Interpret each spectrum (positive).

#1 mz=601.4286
m/z 121.1012:100 [C9H13+]  81.0701:96 [C6H9+]  95.0856:95 [C7H11+]  119.0856:89 [C9H11+]  145.1013:85 [C11H13+]  133.1012:83 [C10H13+]  93.0700:81 [C7H9+]  107.0856:80 [C8H11+]  105.0699:72 [C8H9+]  157.1014:64 [C12H13+]  109.1012:61 [C8H13+]  167.1068:53 [C10H15O2+]  159.1169:51 [C12H15+]  171.1168:46 [C13H15+]  131.0856:42 [C10H11+]  147.1169:40 [C11H15+]  173.1328:40 [C13H17+]  143.0858:38 [C11H11+]
Annotation?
Composition C40H57O4+; not identified further. This scan alone may not settle the call. (p = 0.95). Eluted at 332 s.

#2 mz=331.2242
m/z 331.2242:100 [C19H32NaO3+ (precursor)]  91.0543:25 [C7H7+]  240.2688:15  89.0598:11  151.0967:6  85.1013:3 [C6H13+]  149.0252:3  207.1242:3  124.0883:2  133.0874:2  95.0864:2 [C7H11+]  165.1157:2  301.2203:1  241.2757:1  81.0705:1  109.1018:1  119.0866:1  93.0705:1
Annotation?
A weak lead: FA 18:3;O methyl ester, C19H32O3, [M+Na]+. Another ion of the same compound would help confirm this. (p = 0.60). Eluted at 334 s.

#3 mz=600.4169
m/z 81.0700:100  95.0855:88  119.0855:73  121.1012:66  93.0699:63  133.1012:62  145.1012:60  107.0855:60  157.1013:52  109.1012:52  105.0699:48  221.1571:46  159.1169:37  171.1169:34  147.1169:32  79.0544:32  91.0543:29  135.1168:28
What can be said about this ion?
Tentative composition C40H55O4+. What was isolated is the M+1 isotope of that ion. (p = 0.50). Eluted at 334 s.

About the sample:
Species: Zea mays
Mass spectrometer: Q-Exactive
Preparation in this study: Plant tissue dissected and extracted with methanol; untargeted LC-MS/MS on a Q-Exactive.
Sample metadata: extract: methanol; material: corn plant tissue; treatment: untreated control
Dataset: Corn-Bacillus Interaction V
Tags: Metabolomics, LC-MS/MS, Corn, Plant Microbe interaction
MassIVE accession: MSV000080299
